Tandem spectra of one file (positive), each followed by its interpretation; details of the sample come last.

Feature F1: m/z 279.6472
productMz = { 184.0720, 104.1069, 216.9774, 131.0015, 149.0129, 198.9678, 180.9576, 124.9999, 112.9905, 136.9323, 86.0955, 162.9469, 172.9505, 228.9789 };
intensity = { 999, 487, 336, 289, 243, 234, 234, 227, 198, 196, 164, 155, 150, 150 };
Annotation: No confident formula. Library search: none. It comes off at 410 s.

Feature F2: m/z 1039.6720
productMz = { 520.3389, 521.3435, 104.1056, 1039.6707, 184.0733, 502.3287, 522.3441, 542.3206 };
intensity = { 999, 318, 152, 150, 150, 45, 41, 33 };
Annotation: Best ion formula, uncertain: C52H101N2O14P2+. Much of the strong signal is not assigned to this ion. It comes off at 411 s.

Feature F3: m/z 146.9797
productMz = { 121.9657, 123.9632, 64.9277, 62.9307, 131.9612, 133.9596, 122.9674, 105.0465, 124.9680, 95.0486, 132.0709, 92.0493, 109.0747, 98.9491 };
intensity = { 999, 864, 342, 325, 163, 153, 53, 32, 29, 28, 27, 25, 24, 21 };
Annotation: Likely inorganic or metal-containing ion. (p = 0.80). It comes off at 789 s.

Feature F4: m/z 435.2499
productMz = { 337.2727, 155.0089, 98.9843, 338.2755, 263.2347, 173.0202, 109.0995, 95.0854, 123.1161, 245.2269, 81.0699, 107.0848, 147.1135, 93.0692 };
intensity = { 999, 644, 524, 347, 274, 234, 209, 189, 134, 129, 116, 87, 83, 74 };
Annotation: Tentatively the lipid LPA 18:2 (C21H39O7P, [M+H]+). (p = 0.58). It comes off at 430 s.
Assigned peaks: 81.0699 = C6H9+ | 93.0692 = C7H9+ | 95.0854 = C7H11+ | 98.9843 = H4O4P+ | 107.0848 = C8H11+ | 123.1161 = C9H15+ | 173.0202 = C3H10O6P+ | 245.2269 = C18H29+ (C3H11O7P lost) | 337.2727 = C21H37O3+ (H3PO4 lost)

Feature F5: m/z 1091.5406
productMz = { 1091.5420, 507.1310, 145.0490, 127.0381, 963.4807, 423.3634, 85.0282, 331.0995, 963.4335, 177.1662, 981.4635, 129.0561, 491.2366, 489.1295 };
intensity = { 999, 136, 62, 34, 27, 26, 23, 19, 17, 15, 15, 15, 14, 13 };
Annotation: Tentatively Soyasaponin bg, CC1=C(O)C(=O)CC(OC2CC(C)(C)CC3C4=CCC5C6(C)CCC(OC7OC(C(=O)O)C(O)C(O)C7OC7OC(CO)C(O)C(O)C7OC7OC(C)C(O)C(O)C7O)C(C)(CO)C6CCC5(C)C4(C)CCC23C)O1 or a related isomer (C54H84O21, [M+Na]+). Class: Prenol lipids. (p = 0.69). It comes off at 366 s.
Chance of each structure for C54H84O21 [M+Na]+: Soyasaponin bg, CC1=C(O)C(=O)CC(OC2CC(C)(C)CC3C4=CCC5C6(C)CCC(OC7OC(C(=O)O)C(O)C(O)C7OC7OC(CO)C(O)C(O)C7OC7OC(C)C(O)C(O)C7O)C(C)(CO)C6CCC5(C)C4(C)CCC23C)O1: 0.69 | other: 0.31
Assigned peaks: 85.0282 = C4H5O2+ | 127.0381 = C6H7O3+ | 145.0490 = C6H9O4+ | 331.0995 = C12H20NaO9+ | 963.4807 = C46H75O21+ (C8H9Na lost) | 1091.5420 = C54H84NaO21+ precursor

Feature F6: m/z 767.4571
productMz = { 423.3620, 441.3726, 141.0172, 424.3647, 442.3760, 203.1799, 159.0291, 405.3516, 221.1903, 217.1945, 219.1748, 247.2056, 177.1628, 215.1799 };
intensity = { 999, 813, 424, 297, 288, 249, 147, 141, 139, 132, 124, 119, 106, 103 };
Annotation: [M+H]+ of C41H66O13; probably Soyasaponin IV, CC1(C)CC(O)C2(C)CCC3(C)C(=CCC4C5(C)CCC(OC6OC(C(=O)O)C(O)C(O)C6OC6OCC(O)C(O)C6O)C(C)(CO)C5CCC43C)C2C1 or a near isomer. (p = 0.85). It comes off at 357 s.
Chance of each structure for C41H66O13 [M+H]+: Soyasaponin IV, CC1(C)CC(O)C2(C)CCC3(C)C(=CCC4C5(C)CCC(OC6OC(C(=O)O)C(O)C(O)C6OC6OCC(O)C(O)C6O)C(C)(CO)C5CCC43C)C2C1: 0.31 | CC1(C)CC(O)C2(C)CCC3(C)C(=CCC4C5(C)CCC(OC6OC(C(=O)O)C(O)C(O)C6OC6OC(CO)C(O)C6O)C(C)(CO)C5CCC43C)C2C1: 0.05 | other: 0.64
Assigned peaks: 141.0172 = C6H5O4+ | 159.0291 = C6H7O5+ | 177.1628 = C13H21+ | 217.1945 = C16H25+ | 219.1748 = C15H23O+ | 221.1903 = C15H25O+ | 247.2056 = C17H27O+ | 405.3516 = C30H45+ | 423.3620 = C30H47O+ | 441.3726 = C30H49O2+

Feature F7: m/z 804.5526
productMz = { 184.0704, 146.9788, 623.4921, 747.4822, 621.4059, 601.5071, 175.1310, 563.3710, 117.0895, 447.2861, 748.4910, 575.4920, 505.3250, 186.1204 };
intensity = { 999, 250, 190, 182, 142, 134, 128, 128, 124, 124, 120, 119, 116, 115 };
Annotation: The ion is C46H79NO8P+. It comes off at 621 s.

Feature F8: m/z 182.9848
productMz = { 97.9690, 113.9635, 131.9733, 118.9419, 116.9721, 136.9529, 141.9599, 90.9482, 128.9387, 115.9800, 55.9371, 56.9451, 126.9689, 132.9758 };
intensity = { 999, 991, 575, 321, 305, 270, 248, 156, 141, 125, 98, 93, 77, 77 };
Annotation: Likely inorganic or metal-containing ion. (p = 0.80). It comes off at 802 s.

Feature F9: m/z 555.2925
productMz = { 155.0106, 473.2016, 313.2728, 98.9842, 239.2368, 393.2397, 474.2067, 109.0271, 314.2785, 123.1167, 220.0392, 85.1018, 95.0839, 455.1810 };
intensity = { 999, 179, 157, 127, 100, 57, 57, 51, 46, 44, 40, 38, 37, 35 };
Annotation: Probably LPI 16:0, C25H49O12P, as [M+H-H2O]+. (p = 0.73). It comes off at 407 s.
Assigned peaks: 98.9842 = H4O4P+ | 109.0271 = C6H5O2+ | 123.1167 = C9H15+ | 155.0106 = C3H8O5P+ | 239.2368 = C16H31O+ | 313.2728 = C19H37O3+ | 393.2397 = C19H38O6P+ (C6H10O5 lost)

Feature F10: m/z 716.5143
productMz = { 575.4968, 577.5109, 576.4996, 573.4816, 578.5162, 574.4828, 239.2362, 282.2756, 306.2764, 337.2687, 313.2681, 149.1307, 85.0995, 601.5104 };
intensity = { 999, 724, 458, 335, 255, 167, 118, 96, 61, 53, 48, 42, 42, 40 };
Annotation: Best ion formula, uncertain: C39H73NO8P+. What was isolated is the M+2 isotope of that ion. (p = 0.77). It comes off at 575 s.

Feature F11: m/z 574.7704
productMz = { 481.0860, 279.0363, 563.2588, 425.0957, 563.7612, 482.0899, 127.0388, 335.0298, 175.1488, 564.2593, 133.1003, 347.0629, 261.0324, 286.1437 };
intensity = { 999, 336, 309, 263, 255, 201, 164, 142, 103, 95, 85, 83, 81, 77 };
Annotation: Small ions: 133.1003 C10H13+, 127.0388 C6H7O3+. No confident formula. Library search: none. It comes off at 366 s.

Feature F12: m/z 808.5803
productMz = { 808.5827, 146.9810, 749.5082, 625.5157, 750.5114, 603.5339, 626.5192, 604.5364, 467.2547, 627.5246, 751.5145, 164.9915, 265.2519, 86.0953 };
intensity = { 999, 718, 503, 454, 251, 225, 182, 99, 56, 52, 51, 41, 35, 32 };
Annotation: Likely formula C44H84NO8P ([M+Na]+, ion C44H84NNaO8P+). Class: Glycerophospholipids. (p = 0.71). It comes off at 787 s.
Assigned peaks: 86.0953 = C5H12N+ | 146.9810 = C2H5NaO4P+ | 164.9915 = C2H7NaO5P+ | 265.2519 = C18H33O+ | 603.5339 = C39H71O4+ | 749.5082 = C41H75NaO8P+ (C3H9N lost) | 808.5827 = C44H84NNaO8P+ precursor

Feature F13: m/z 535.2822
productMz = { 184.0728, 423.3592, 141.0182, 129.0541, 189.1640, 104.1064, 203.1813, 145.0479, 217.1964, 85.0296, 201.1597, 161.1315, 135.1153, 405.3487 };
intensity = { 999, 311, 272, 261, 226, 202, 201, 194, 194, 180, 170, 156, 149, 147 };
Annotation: Small ions: 161.1315 C12H17+, 141.0182 C6H5O4+, 104.1064 C5H14NO+. Commonly read as 104.1064 (choline), though other structures fit. No confident formula. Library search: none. It comes off at 366 s.

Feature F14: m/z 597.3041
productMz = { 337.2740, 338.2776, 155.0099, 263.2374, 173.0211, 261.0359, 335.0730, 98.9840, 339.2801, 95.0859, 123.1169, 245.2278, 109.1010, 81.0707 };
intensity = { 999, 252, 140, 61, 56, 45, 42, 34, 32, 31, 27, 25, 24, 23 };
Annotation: Tentatively the lipid LPI 18:2 (C27H49O12P, [M+H]+). (p = 0.67). It comes off at 395 s.
Assigned peaks: 155.0099 = C3H8O5P+ | 173.0211 = C3H10O6P+ | 261.0359 = C6H14O9P+ | 263.2374 = C18H31O+ | 335.0730 = C9H20O11P+ | 337.2740 = C21H37O3+

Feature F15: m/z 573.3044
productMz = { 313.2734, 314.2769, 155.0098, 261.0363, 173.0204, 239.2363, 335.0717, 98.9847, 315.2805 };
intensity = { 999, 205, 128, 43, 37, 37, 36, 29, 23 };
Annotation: Probably LPI 16:0, C25H49O12P, as [M+H]+. (p = 0.90). It comes off at 407 s.
Assigned peaks: 155.0098 = C3H8O5P+ | 261.0363 = C6H14O9P+ | 313.2734 = C19H37O3+

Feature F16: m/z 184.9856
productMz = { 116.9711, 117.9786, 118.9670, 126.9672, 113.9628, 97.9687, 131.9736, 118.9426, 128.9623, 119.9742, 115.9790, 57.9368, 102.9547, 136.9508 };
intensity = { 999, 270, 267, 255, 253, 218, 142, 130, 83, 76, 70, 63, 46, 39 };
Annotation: Likely inorganic or metal-containing ion. (p = 0.80). It comes off at 795 s.

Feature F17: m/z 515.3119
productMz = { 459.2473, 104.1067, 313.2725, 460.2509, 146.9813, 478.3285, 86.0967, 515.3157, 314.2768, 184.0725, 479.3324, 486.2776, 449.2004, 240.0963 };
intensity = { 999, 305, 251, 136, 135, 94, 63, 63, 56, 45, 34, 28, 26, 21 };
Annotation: Neutral losses: C4H8 to 459.2473. Small ions: 104.1067 C5H14NO+, 86.0967 C5H12N+. Commonly read as 104.1067 (choline), though other structures fit. No confident formula. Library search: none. It comes off at 422 s.

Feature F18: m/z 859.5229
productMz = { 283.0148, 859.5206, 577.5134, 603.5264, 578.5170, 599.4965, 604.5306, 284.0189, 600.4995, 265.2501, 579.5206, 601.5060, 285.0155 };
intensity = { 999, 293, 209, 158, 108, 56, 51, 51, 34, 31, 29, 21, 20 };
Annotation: Probably PI 36:5, C45H77O13P, as [M+H]+. What was isolated is the M+2 isotope of that ion. (p = 0.87). It comes off at 584 s.

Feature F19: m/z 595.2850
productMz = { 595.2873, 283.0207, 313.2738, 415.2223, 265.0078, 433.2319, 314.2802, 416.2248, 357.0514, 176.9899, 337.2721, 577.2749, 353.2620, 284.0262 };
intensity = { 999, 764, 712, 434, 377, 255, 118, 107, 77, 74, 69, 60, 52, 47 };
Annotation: Probably LPI 16:0, C25H49O12P, as [M+Na]+. (p = 0.83). It comes off at 407 s.
Assigned peaks: 265.0078 = C6H11NaO8P+ | 313.2738 = C19H37O3+ | 337.2721 = C21H37O3+ | 415.2223 = C19H37NaO6P+ (C6H12O6 lost) | 433.2319 = C19H39NaO7P+ (C6H10O5 lost) | 577.2749 = C25H47NaO11P+ (H2O lost) | 595.2873 = C25H49NaO12P+ precursor

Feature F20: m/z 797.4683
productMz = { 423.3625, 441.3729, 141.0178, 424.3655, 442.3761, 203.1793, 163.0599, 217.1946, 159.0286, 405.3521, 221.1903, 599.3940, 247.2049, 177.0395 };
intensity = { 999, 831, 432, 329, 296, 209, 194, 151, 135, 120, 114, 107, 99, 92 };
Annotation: Tentatively Soyasaponin III, CC1(C)CC(O)C2(C)CCC3(C)C(=CCC4C5(C)CCC(OC6OC(C(=O)O)C(O)C(O)C6OC6OC(CO)C(O)C(O)C6O)C(C)(CO)C5CCC43C)C2C1 or a related isomer (C42H68O14, [M+H]+). Class: Prenol lipids. (p = 0.69). It comes off at 353 s.
Chance of each structure for C42H68O14 [M+H]+: Soyasaponin III, CC1(C)CC(O)C2(C)CCC3(C)C(=CCC4C5(C)CCC(OC6OC(C(=O)O)C(O)C(O)C6OC6OC(CO)C(O)C(O)C6O)C(C)(CO)C5CCC43C)C2C1: 0.69 | CC1(C)CC2C3=CCC4C5(C)CCC(OC6OC(C(=O)O)C(O)C(O)C6OC6OC(CO)C(O)C(O)C6O)C(C)(CO)C5CCC4(C)C3(C)CCC2(C)CC1O: 0.07 | other: 0.24
Assigned peaks: 141.0178 = C6H5O4+ | 159.0286 = C6H7O5+ | 163.0599 = C6H11O5+ | 177.0395 = C6H9O6+ | 203.1793 = C15H23+ | 217.1946 = C16H25+ | 221.1903 = C15H25O+ | 247.2049 = C17H27O+ | 405.3521 = C30H45+ | 423.3625 = C30H47O+ | 441.3729 = C30H49O2+ | 599.3940 = C36H55O7+ (C6H14O7 lost)

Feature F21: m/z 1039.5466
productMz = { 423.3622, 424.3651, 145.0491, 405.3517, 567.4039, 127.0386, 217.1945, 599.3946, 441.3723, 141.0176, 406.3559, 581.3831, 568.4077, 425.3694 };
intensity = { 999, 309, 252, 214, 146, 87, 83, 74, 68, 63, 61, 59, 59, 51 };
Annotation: [M+H]+ of C53H82O20; probably 3-Rha(1-2)Ara(1-2)GluA-22-DDMP Soyasaponenol B (NMR), CC1=C(O)C(=O)CC(OC2CC(C)(C)CC3C4=CCC5C6(C)CCC(OC7OC(C(=O)O)C(O)C(O)C7OC7OCC(O)C(O)C7OC7OC(C)C(O)C(O)C7O)C(C)(CO)C6CCC5(C)C4(C)CCC23C)O1 or a near isomer. Class: Organooxygen compounds. (p = 0.80). It comes off at 370 s.
Chance of each structure for C53H82O20 [M+H]+: 3-Rha(1-2)Ara(1-2)GluA-22-DDMP Soyasaponenol B (NMR), CC1=C(O)C(=O)CC(OC2CC(C)(C)CC3C4=CCC5C6(C)CCC(OC7OC(C(=O)O)C(O)C(O)C7OC7OCC(O)C(O)C7OC7OC(C)C(O)C(O)C7O)C(C)(CO)C6CCC5(C)C4(C)CCC23C)O1: 0.80 | other: 0.20
Assigned peaks: 127.0386 = C6H7O3+ | 141.0176 = C6H5O4+ | 145.0491 = C6H9O4+ | 217.1945 = C16H25+ | 405.3517 = C30H45+ | 423.3622 = C30H47O+ | 441.3723 = C30H49O2+ | 581.3831 = C36H53O6+ | 599.3946 = C36H55O7+

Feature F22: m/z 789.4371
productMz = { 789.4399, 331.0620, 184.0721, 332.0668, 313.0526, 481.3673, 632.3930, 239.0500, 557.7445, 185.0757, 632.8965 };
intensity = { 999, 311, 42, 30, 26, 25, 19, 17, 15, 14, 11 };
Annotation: [M+Na]+ of C41H66O13; probably Soyasaponin IV, CC1(C)CC(O)C2(C)CCC3(C)C(=CCC4C5(C)CCC(OC6OC(C(=O)O)C(O)C(O)C6OC6OCC(O)C(O)C6O)C(C)(CO)C5CCC43C)C2C1 or a near isomer. (p = 0.78). It comes off at 358 s.
Chance of each structure for C41H66O13 [M+Na]+: Soyasaponin IV, CC1(C)CC(O)C2(C)CCC3(C)C(=CCC4C5(C)CCC(OC6OC(C(=O)O)C(O)C(O)C6OC6OCC(O)C(O)C6O)C(C)(CO)C5CCC43C)C2C1: 0.23 | other: 0.77
Assigned peaks: 184.0721 = C9H12O4+• | 313.0526 = C11H14NaO9+ | 331.0620 = C11H16NaO10+ | 481.3673 = C32H49O3+ | 789.4399 = C41H66NaO13+ precursor

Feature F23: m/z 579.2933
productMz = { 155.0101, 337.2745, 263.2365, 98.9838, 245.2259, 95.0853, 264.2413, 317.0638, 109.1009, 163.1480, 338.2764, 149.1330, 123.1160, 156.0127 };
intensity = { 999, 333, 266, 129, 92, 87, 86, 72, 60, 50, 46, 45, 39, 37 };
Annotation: Best ion formula, uncertain: C27H48O11P+. Class: Glycerophospholipids. (p = 0.80). It comes off at 395 s.
Assigned peaks: 95.0853 = C7H11+ | 98.9838 = H4O4P+ | 109.1009 = C8H13+ | 149.1330 = C11H17+ | 155.0101 = C3H8O5P+ | 163.1480 = C12H19+ | 245.2259 = C18H29+ | 263.2365 = C18H31O+

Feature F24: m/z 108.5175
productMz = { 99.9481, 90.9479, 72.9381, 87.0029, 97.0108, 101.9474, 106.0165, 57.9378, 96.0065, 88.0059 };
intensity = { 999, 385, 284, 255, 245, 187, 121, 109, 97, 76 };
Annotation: Likely inorganic or metal-containing ion. This scan alone may not settle the call. (p = 0.78). It comes off at 796 s.

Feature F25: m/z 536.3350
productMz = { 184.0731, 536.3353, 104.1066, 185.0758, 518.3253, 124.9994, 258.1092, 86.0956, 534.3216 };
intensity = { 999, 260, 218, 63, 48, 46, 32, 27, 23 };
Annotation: Tentatively the lipid LPC 18:2;O (C26H50NO8P, [M+H]+). (p = 0.94). It comes off at 362 s.
Assigned peaks: 104.1066 = C5H14NO+ | 124.9994 = C2H6O4P+ | 184.0731 = C5H15NO4P+ | 536.3353 = C26H51NO8P+ precursor

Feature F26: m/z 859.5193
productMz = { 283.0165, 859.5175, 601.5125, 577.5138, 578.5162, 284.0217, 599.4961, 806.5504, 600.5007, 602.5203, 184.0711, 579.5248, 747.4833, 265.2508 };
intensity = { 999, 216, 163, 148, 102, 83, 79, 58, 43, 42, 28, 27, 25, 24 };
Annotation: Best ion formula, uncertain: C43H79NaO13P+. What was isolated is the M+2 isotope of that ion. It comes off at 520 s.

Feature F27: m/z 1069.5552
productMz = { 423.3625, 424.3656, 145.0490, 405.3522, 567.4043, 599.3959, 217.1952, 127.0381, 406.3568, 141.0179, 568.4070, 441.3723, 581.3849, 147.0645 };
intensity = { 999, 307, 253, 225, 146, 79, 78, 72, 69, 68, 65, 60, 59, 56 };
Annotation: [M+H]+ of C54H84O21; probably Soyasaponin bg, CC1=C(O)C(=O)CC(OC2CC(C)(C)CC3C4=CCC5C6(C)CCC(OC7OC(C(=O)O)C(O)C(O)C7OC7OC(CO)C(O)C(O)C7OC7OC(C)C(O)C(O)C7O)C(C)(CO)C6CCC5(C)C4(C)CCC23C)O1 or a near isomer. (p = 0.72). It comes off at 364 s.
Chance of each structure for C54H84O21 [M+H]+: Soyasaponin bg, CC1=C(O)C(=O)CC(OC2CC(C)(C)CC3C4=CCC5C6(C)CCC(OC7OC(C(=O)O)C(O)C(O)C7OC7OC(CO)C(O)C(O)C7OC7OC(C)C(O)C(O)C7O)C(C)(CO)C6CCC5(C)C4(C)CCC23C)O1: 0.72 | other: 0.28
Assigned peaks: 127.0381 = C6H7O3+ | 141.0179 = C6H5O4+ | 145.0490 = C6H9O4+ | 147.0645 = C6H11O4+ | 217.1952 = C16H25+ | 405.3522 = C30H45+ | 423.3625 = C30H47O+ | 441.3723 = C30H49O2+ | 599.3959 = C29H59O12+

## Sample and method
Source given for the study: food metagenome
Mass spectrometer: maXis
Sample: extract: ethanol-water (19:1); material: Soybean_derived_products; setting: solid material, frozen; food category: food_source_plant; method: C18 reverse phase UHPLC, ESI positive, Bruker maXis impact HD
Data set: GFOP - Food - Beverage - Data set 1
